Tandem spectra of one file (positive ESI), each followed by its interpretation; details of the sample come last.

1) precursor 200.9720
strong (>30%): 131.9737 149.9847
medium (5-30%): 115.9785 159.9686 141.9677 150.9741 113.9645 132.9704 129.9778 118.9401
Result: Likely inorganic or metal-containing ion. Elutes at 806 s.

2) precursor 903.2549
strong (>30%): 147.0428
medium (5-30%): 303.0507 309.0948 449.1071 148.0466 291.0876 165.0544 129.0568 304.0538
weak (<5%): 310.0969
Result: Fragments: 309.0948 C15H17O7+, 303.0507 C15H11O7+. Composition C42H47O22+; not identified further. Elutes at 266 s.

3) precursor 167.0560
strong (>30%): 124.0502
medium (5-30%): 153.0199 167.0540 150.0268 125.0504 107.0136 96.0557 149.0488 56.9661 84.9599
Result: Neutral losses: HNCO to 124.0502. Tentative composition C6H7N4O2+. The call may need more than this one scan. Elutes at 24 s.
Structure candidates for C6H6N4O2 [M+H]+, most likely first: 0.07 7-methylxanthine, Cn1cnc2nc(O)nc(O)c21; 0.03 Cn1c(O)nc(O)c2ncnc1-2 (in silico); 0.90 something else

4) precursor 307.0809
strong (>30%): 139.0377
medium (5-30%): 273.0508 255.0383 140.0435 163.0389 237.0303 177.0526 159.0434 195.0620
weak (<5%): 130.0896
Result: Composition C15H15O7+; not identified further. A better scan would help confirm this. Elutes at 41 s.

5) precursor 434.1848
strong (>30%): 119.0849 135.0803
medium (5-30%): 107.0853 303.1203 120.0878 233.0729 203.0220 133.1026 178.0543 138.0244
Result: Small ions: 119.0849 C9H11+, 107.0853 C8H11+. No confident formula. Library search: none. Elutes at 378 s.

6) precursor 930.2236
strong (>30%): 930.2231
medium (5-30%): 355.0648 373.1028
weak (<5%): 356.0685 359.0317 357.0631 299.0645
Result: Likely siloxane background ion. A better scan would help confirm this. Elutes at 682 s.

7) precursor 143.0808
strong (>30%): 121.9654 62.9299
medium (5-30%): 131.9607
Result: Tentative composition C6H11N2O2+. Much of the strong signal is not assigned to this ion. Elutes at 787 s.

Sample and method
Source given for the study: food metagenome
Instrument: maXis
Study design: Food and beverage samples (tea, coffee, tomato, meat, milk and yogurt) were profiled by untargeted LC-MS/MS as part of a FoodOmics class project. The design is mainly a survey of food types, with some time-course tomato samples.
Sample: material: Pu'er tea; method: C18 reversed-phase UHPLC, maXis Impact, positive mode; extract: ethanol
Dataset: Sytem wide MS class 2018 FoodOmics - Full
